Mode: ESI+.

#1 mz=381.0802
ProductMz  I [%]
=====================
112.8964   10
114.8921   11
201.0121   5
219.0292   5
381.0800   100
Best ion formula, uncertain: C15H18NaO10+. A better scan would help confirm this. Retention time: 15 s.

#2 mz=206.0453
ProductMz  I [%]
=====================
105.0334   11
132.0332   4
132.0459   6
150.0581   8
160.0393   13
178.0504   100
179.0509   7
[M+H]+ of C10H7NO4; best candidate, uncertain: xanthurenic acid, O=C(O)c1cc(O)c2cccc(O)c2n1. (p = 0.66). Retention time: 48 s.
Annotated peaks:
  178.0504 = C9H8NO3+ (loss of CO)
  160.0393 = C9H6NO2+ (loss of CH2O2)
  105.0334 = C7H5O+ (loss of C3H3NO3)
Structure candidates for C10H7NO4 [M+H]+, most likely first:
  xanthurenic acid, O=C(O)c1cc(O)c2cccc(O)c2n1 66%
  6-hydroxykynurenic acid, O=C(O)c1cc(=O)c2cc(O)ccc2[nH]1 4%
  something else 30%

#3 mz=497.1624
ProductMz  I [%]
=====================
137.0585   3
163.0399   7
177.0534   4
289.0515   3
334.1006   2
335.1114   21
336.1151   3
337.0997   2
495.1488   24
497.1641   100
Best ion formula, uncertain: C21H30NaO12+. A better scan would help confirm this. Retention time: 208 s.

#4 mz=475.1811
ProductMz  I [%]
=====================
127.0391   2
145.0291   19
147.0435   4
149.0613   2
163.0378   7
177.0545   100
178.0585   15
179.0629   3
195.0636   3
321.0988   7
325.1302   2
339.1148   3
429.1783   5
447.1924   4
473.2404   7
Best ion formula, uncertain: C21H31O12+. Another ion of the same compound would help confirm this. (p = 0.75). Retention time: 210 s.
Annotated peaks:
  177.0545 = C10H9O3+
  145.0291 = C9H5O2+

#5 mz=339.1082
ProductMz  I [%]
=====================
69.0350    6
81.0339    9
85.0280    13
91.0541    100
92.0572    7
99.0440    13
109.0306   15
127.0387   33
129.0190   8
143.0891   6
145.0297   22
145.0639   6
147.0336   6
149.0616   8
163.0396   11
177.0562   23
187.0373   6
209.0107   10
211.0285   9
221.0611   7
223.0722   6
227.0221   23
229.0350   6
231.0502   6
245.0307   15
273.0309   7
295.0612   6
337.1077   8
Best ion formula, uncertain: C16H19O8+. (p = 0.68). Retention time: 216 s.
Annotated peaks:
  231.0502 = C9H11O7+ (loss of C7H8O)
  229.0350 = C9H9O7+ (loss of C7H10O)
  163.0396 = C9H7O3+ (loss of C7H12O5)
  145.0639 = C10H9O+ (loss of C6H10O7)
  129.0190 = C5H5O4+
  127.0387 = C6H7O3+
  99.0440 = C5H7O2+
  91.0541 = C7H7+
  85.0280 = C4H5O2+
  81.0339 = C5H5O+

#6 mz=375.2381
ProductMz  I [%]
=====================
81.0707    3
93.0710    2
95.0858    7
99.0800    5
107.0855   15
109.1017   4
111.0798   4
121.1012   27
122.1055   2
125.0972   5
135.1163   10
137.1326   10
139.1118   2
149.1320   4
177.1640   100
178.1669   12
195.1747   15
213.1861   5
[M+H]+ of C19H34O7; a weak lead is Tsangane L 3-glucoside, CC1=C(CCC(C)O)C(C)(C)CC(OC2OC(CO)C(O)C(O)C2O)C1 or something close to it. (p = 0.65). Retention time: 239 s.
Annotated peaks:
  195.1747 = C13H23O+ (loss of C6H12O6)
  177.1640 = C13H21+ (loss of C6H14O7)
  149.1320 = C11H17+
  137.1326 = C10H17+
  135.1163 = C10H15+
  121.1012 = C9H13+
  109.1017 = C8H13+
  107.0855 = C8H11+
  99.0800 = C6H11O+
  95.0858 = C7H11+
Structure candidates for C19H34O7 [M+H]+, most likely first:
  Tsangane L 3-glucoside, CC1=C(CCC(C)O)C(C)(C)CC(OC2OC(CO)C(O)C(O)C2O)C1 34%
  CC1=C(CCC(C)OC2OC(CO)C(O)C(O)C2O)C(C)(C)CC(O)C1 12%
  something else 54%

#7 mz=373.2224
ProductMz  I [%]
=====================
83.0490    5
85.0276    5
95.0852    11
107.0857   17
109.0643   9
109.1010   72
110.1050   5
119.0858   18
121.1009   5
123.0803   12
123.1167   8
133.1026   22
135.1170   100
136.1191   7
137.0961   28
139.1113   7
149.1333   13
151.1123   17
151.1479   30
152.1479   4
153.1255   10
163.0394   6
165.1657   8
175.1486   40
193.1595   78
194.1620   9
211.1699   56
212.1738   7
Ion C19H33O7+, likely [M+H]+ of C19H32O7; structure open. (p = 0.97). Retention time: 245 s.
Annotated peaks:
  211.1699 = C13H23O2+ (loss of C6H10O5)
  193.1595 = C13H21O+ (loss of C6H12O6)
  175.1486 = C13H19+ (loss of C6H14O7)
  163.0394 = C9H7O3+
  151.1479 = C11H19+
  151.1123 = C10H15O+
  149.1333 = C11H17+
  139.1113 = C9H15O+
  137.0961 = C9H13O+
  135.1170 = C10H15+
  123.1167 = C9H15+
  123.0803 = C8H11O+
  121.1009 = C9H13+
  119.0858 = C9H11+
  109.1010 = C8H13+
  109.0643 = C7H9O+
  107.0857 = C8H11+
  95.0852 = C7H11+
  85.0276 = C4H5O2+
  83.0490 = C5H7O+
Structure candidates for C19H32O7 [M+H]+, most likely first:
  CC1=CC(=O)CC(C)(C)C1CCC(C)OC1OC(CO)C(O)C(O)C1O 12%
  something else 88%

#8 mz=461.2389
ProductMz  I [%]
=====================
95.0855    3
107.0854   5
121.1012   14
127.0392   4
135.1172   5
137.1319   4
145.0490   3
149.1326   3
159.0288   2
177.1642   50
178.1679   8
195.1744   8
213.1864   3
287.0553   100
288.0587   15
Ion C22H37O10+, likely [M+H]+ of C22H36O10; structure open. Some main peaks are unassigned, so the spectrum may be mixed. Retention time: 252 s.

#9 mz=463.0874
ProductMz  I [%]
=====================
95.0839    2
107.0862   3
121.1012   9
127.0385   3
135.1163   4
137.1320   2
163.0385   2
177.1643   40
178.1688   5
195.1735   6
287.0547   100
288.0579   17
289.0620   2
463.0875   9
Likely Luteolin 7-glucuronide, O=C(O)C1OC(Oc2cc(O)c3c(=O)cc(-c4ccc(O)c(O)c4)oc3c2)C(O)C(O)C1O or a close isomer (C21H18O12, [M+H]+). (p = 0.76). Retention time: 255 s.
Annotated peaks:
  463.0875 = precursor
  287.0547 = C15H11O6+ (loss of C6H8O6)
  121.1012 = C9H13+
Structure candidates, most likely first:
  Scutellarein-7-glucuronide, O=C(O)C1OC(Oc2cc3oc(-c4ccc(O)cc4)cc(=O)c3c(O)c2O)C(O)C(O)C1O as [M+H]+ 30%
  O=C(O)C1OC(Oc2cc3c(O)cc(O)cc3[o+]c2-c2ccc(O)c(O)c2)C(O)C(O)C1O as [M]+ 4%
  Luteolin 7-glucuronide, O=C(O)C1OC(Oc2cc(O)c3c(=O)cc(-c4ccc(O)c(O)c4)oc3c2)C(O)C(O)C1O as [M+H]+ 4%
  Isoscutellarein 8-o-glucuronide, O=C(O)C1OC(Oc2c(O)cc(O)c3c(=O)cc(-c4ccc(O)cc4)oc23)C(O)C(O)C1O as [M+H]+ 3%
  something else 59%

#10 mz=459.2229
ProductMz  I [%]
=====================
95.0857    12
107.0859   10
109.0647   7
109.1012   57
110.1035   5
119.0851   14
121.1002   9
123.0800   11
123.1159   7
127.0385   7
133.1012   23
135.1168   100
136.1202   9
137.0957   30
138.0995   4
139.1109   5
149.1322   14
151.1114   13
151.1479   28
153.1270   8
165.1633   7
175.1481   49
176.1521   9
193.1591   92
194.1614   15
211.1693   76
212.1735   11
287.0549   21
[M+H]+ of C22H34O10; a weak lead is CC1=CC(=O)CC(C)(C)C1CCC(C)OC1OC(COC(=O)CC(=O)O)C(O)C(O)C1O or something close to it. (p = 0.68). Retention time: 260 s.
Annotated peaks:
  211.1693 = C13H23O2+
  193.1591 = C13H21O+
  175.1481 = C13H19+
  165.1633 = C12H21+
  153.1270 = C10H17O+
  151.1479 = C11H19+
  151.1114 = C10H15O+
  149.1322 = C11H17+
  139.1109 = C9H15O+
  137.0957 = C9H13O+
  135.1168 = C10H15+
  133.1012 = C10H13+
  127.0385 = C6H7O3+
  123.1159 = C9H15+
  123.0800 = C8H11O+
  121.1002 = C9H13+
  119.0851 = C9H11+
  109.1012 = C8H13+
  109.0647 = C7H9O+
  107.0859 = C8H11+
  95.0857 = C7H11+
Structure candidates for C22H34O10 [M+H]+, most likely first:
  CC1=CC(=O)CC(C)(C)C1CCC(C)OC1OC(COC(=O)CC(=O)O)C(O)C(O)C1O 68%
  something else 32%

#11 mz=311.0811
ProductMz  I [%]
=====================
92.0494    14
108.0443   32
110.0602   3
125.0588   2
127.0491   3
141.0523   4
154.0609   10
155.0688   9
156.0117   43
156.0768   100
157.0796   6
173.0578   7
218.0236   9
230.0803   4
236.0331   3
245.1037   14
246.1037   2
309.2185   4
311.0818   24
[M+H]+ of C12H14N4O4S, probably Sulfadimethoxine, COc1cc(NS(=O)(=O)c2ccc(N)cc2)nc(OC)n1. (p = 0.79). Retention time: 262 s.
Annotated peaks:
  311.0818 = precursor
  245.1037 = C12H13N4O2+ (loss of H2O2S)
  218.0236 = C6H8N3O4S+ (*S(=O)(=O)Nc1cc(OC)nc(OC)n1)
  156.0768 = C6H10N3O2+ (*Nc1cc(OC)nc(OC)n1)
  156.0117 = C6H6NO2S+ (*S(=O)(=O)c1ccc(N)cc1)
  154.0609 = C6H8N3O2+ (*Nc1cc(OC)nc(OC)n1)
  108.0443 = C6H6NO+
  92.0494 = C6H6N+ (*c1ccc(N)cc1)
Structure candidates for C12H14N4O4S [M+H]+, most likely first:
  Sulfadimethoxine, COc1cc(NS(=O)(=O)c2ccc(N)cc2)nc(OC)n1 79%
  sulphamoprine, COc1cc(OC)nc(NS(=O)(=O)c2ccc(N)cc2)n1 9%
  Sulfadoxine, COc1ncnc(NS(=O)(=O)c2ccc(N)cc2)c1OC 5%
  something else 7%

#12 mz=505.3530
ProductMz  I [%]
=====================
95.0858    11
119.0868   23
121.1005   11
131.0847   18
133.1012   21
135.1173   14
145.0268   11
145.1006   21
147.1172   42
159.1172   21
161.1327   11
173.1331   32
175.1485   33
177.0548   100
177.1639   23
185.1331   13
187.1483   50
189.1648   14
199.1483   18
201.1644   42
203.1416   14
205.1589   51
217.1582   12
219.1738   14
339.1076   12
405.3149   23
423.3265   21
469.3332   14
[M+H]+ of C30H48O6; a weak lead is Myrianthic acid, CC1CCC2(C(=O)O)CCC3(C)C(=CCC4C5(C)CC(O)C(O)C(C)(CO)C5CCC43C)C2C1(C)O or something close to it. (p = 0.65). Retention time: 265 s.
Annotated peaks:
  423.3265 = C29H43O2+ (loss of CH6O4)
  405.3149 = C29H41O+ (loss of CH8O5)
  219.1738 = C15H23O+
  217.1582 = C15H21O+
  205.1589 = C14H21O+
  201.1644 = C15H21+
  199.1483 = C15H19+
  187.1483 = C14H19+
  185.1331 = C14H17+
  177.1639 = C13H21+
  177.0548 = C10H9O3+
  175.1485 = C13H19+
  173.1331 = C13H17+
  161.1327 = C12H17+
  159.1172 = C12H15+
  147.1172 = C11H15+
  145.1006 = C11H13+
  135.1173 = C10H15+
  133.1012 = C10H13+
  131.0847 = C10H11+
  121.1005 = C9H13+
  95.0858 = C7H11+
Structure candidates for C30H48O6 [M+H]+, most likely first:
  Myrianthic acid, CC1CCC2(C(=O)O)CCC3(C)C(=CCC4C5(C)CC(O)C(O)C(C)(CO)C5CCC43C)C2C1(C)O 16%
  Arjungenin, CC1(C)CCC2(C(=O)O)CCC3(C)C(=CCC4C5(C)CC(O)C(O)C(C)(CO)C5CCC43C)C2C1O 13%
  something else 71%

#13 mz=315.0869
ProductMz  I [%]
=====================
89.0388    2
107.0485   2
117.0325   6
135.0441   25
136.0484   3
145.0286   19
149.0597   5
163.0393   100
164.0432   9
Ion C17H15O6+, likely [M+H]+ of C17H14O6; structure open. (p = 0.82). Retention time: 301 s.
Annotated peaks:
  163.0393 = C9H7O3+ (loss of C8H8O3)
  149.0597 = C9H9O2+ (loss of C8H6O4)
  145.0286 = C9H5O2+ (loss of C8H10O4)
  135.0441 = C8H7O2+ (loss of C9H8O4)
  117.0325 = C8H5O+ (loss of C9H10O5)
Structure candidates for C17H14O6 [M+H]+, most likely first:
  3,4-Dihydroxycinnamoyl-(Z)-2-(3,4-dihydroxyphenyl)ethenol, O=C(C=Cc1ccc(O)c(O)c1)OC=Cc1ccc(O)c(O)c1 27%
  O=C(C=Cc1ccc(O)c(O)c1)Cc1ccc(O)cc1C(=O)O 6%
  O=C(C=Cc1ccc(O)c(O)c1)OC=Cc1cc(O)cc(O)c1 4%
  something else 63%

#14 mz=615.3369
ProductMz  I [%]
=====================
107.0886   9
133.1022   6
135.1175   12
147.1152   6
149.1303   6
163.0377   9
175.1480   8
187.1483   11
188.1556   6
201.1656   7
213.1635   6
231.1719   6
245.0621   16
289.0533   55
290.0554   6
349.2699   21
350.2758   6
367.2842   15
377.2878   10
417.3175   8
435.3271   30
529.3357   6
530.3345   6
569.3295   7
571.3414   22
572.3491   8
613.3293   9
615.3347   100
Ion formula C29H52NaO12+; adduct and structure open. A better scan would help confirm this. Retention time: 302 s.

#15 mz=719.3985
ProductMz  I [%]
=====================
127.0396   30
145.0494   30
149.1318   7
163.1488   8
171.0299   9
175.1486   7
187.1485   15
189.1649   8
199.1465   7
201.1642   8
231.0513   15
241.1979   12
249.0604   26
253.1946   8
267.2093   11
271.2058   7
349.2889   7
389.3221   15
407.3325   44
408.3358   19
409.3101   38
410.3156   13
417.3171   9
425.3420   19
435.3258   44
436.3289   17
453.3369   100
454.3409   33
Best ion formula, uncertain: C39H59O12+. (p = 0.69). Retention time: 309 s.
Annotated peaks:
  453.3369 = C30H45O3+
  435.3258 = C30H43O2+
  425.3420 = C29H45O2+
  409.3101 = C28H41O2+
  349.2889 = C26H37+
  271.2058 = C19H27O+
  253.1946 = C19H25+
  249.0604 = C9H13O8+
  201.1642 = C15H21+
  187.1485 = C14H19+
  175.1486 = C13H19+
  163.1488 = C12H19+
  149.1318 = C11H17+
  145.0494 = C6H9O4+
  127.0396 = C6H7O3+

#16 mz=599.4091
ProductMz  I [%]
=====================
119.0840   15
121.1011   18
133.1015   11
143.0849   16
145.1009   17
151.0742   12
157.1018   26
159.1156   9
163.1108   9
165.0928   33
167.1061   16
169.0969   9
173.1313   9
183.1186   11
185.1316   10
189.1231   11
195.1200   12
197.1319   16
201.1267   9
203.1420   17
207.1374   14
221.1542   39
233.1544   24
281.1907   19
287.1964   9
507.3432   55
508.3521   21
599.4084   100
Ion formula C40H55O4+; adduct and structure open. Likely class: Prenol lipids. (p = 0.99). Retention time: 412 s.
Annotated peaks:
  599.4084 = precursor
  281.1907 = C20H25O+
  233.1544 = C15H21O2+
  221.1542 = C14H21O2+
  207.1374 = C13H19O2+
  203.1420 = C14H19O+
  201.1267 = C14H17O+
  197.1319 = C15H17+
  185.1316 = C14H17+
  167.1061 = C10H15O2+
  163.1108 = C11H15O+
  157.1018 = C12H13+
  145.1009 = C11H13+
  143.0849 = C11H11+
  133.1015 = C10H13+
  121.1011 = C9H13+

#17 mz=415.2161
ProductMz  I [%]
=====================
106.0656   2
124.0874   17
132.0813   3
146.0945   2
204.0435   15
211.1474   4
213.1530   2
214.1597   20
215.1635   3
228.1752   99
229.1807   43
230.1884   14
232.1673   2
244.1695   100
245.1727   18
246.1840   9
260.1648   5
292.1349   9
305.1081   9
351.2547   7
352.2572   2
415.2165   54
Best ion formula, uncertain: C22H31N4O2S+. (p = 0.64). Retention time: 420 s.
Annotated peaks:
  415.2165 = precursor
  351.2547 = C22H31N4+ (loss of O2S)
  260.1648 = C16H22NO2+ (loss of C6H9N3S)
  244.1695 = C16H22NO+ (loss of C6H9N3OS)
  228.1752 = C16H22N+ (loss of C6H9N3O2S)
  214.1597 = C15H20N+
  124.0874 = C6H10N3+

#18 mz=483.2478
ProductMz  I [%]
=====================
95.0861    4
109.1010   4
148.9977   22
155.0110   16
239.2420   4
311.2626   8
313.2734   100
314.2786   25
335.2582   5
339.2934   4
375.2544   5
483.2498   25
Ion C23H41NaO7P+, likely [M+Na]+ of C23H41O7P; structure open. Likely class: Glycerophospholipids. (p = 0.82). Retention time: 430 s.
Annotated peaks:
  483.2498 = precursor
  335.2582 = C21H35O3+ (loss of C2H6NaO4P)
  313.2734 = C19H37O3+ (loss of C4H4NaO4P)
  148.9977 = C2H7NaO4P+
  95.0861 = C7H11+
Structure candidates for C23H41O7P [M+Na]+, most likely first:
  CCC=CCC=CCC=CCCCCCCCC(=O)OCC(O)COP(=O)(O)OCC 49%
  something else 51%

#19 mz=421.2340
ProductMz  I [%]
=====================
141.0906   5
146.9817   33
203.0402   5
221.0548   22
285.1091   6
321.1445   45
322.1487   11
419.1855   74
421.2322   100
Ion C18H39NaO7P+, likely [M+Na]+ of C18H39O7P; structure open. Likely class: Organic phosphoric acids and derivatives. (p = 0.93). Retention time: 440 s.
Annotated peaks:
  421.2322 = precursor
  321.1445 = C12H27NaO6P+ (loss of C6H12O)
  285.1091 = C10H22O7P+ (loss of C8H17Na)
  221.0548 = C6H15NaO5P+
  146.9817 = C2H5NaO4P+
  141.0906 = C8H13O2+
Structure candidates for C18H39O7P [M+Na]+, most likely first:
  Tri(butoxyethyl)phosphate, CCCCOCCOP(=O)(OCCOCCCC)OCCOCCCC 16%
  something else 84%

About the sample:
Source given for the study: food metagenome
Mass spectrometer: maXis
Material: lemon balm
Method: dilution 1x
Dataset: GFOP - subsets - Qemistree
Repository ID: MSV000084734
